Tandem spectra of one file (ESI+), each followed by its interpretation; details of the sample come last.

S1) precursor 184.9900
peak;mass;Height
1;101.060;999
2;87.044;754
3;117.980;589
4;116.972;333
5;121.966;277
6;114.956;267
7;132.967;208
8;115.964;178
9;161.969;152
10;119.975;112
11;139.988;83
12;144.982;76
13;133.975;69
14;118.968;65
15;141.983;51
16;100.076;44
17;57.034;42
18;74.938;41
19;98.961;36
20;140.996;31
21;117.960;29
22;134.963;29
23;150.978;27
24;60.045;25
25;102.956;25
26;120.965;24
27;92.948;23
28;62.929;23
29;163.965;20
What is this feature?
Likely inorganic or metal-containing ion. (p = 0.80). RT 7.5 min.

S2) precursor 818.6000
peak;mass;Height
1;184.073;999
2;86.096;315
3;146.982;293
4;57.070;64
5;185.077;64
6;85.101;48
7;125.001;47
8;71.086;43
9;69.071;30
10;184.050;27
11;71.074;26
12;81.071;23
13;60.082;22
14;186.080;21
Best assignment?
Fragments with one fitting formula: 86.096 C5H12N+, 57.070 C4H9+. RT 7.5 min.

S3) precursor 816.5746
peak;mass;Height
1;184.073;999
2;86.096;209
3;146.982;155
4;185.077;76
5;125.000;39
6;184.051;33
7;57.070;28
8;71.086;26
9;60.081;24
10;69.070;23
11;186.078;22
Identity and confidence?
Probably PC 36:3;O2, C44H82NO10P, as [M+H]+. (p = 0.82). RT 7.5 min.
Peak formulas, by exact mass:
- 86.096 = C5H12N+
- 184.073 = C5H15NO4P+

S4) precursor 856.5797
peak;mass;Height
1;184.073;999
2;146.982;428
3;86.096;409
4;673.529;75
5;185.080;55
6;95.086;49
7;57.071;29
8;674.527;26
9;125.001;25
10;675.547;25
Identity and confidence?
Best ion formula, uncertain: C48H84NNaO8P+. (p = 0.52). RT 7.5 min.
Peak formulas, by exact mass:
- 86.096 = C5H12N+
- 95.086 = C7H11+
- 146.982 = C2H5NaO4P+

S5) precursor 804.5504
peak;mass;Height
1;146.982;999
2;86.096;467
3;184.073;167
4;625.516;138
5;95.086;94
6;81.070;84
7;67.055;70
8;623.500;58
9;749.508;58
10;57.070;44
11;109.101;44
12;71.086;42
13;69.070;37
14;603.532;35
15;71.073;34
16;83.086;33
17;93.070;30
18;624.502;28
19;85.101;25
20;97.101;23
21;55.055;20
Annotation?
Ion C44H80NNaO8P+, likely [M+Na]+ of C44H80NO8P; structure open. (p = 0.73). RT 7.6 min.
Peak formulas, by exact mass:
- 57.070 = C4H9+
- 67.055 = C5H7+
- 71.086 = C5H11+
- 81.070 = C6H9+
- 86.096 = C5H12N+
- 95.086 = C7H11+
- 109.101 = C8H13+
- 146.982 = C2H5NaO4P+

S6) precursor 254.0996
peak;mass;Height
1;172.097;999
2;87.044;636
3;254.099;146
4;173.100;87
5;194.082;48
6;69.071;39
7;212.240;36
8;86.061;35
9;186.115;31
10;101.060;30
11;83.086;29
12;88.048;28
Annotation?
[M+Na]+ of C10H17NO5; best candidate, uncertain: 2-[acetyl(2-acetyloxyethyl)amino]ethyl acetate, CC(=O)OCCN(CCOC(C)=O)C(C)=O. (p = 0.65). RT 7.6 min.
Ranked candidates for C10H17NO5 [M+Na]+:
- 2-[acetyl(2-acetyloxyethyl)amino]ethyl acetate, CC(=O)OCCN(CCOC(C)=O)C(C)=O, p=0.65
- something else, p=0.35
Peak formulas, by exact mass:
- 87.044 = C4H7O2+
- 172.097 = C8H14NO3+ (C2H3NaO2 lost)
- 194.082 = C10H12NO3+ (H5NaO2 lost)
- 254.099 = C10H17NNaO5+ precursor

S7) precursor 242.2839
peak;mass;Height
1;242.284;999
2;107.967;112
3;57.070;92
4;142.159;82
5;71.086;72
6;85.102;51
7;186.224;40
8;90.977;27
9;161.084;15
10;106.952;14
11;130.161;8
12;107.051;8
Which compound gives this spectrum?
Ion formula C16H36N+; adduct and structure open. (p = 0.99). RT 7.6 min.
Peak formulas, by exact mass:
- 57.070 = C4H9+
- 71.086 = C5H11+
- 85.102 = C6H13+
- 142.159 = C9H20N+
- 242.284 = C16H36N+ precursor

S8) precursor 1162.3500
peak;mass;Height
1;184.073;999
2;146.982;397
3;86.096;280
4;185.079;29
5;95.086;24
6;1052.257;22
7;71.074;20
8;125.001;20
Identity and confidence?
Likely siloxane background ion. A better scan would help confirm this. (p = 0.93). RT 7.6 min.

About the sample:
Sample origin: Homo sapiens
Instrument: Q Exactive
Study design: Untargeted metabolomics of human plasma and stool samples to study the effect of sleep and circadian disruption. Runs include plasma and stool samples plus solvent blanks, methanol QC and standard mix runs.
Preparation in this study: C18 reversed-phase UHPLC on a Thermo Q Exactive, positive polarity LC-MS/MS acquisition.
Method: C18 RP-UHPLC, positive mode, Q Exactive
Material: blood plasma
Study: ONR HumanStudy
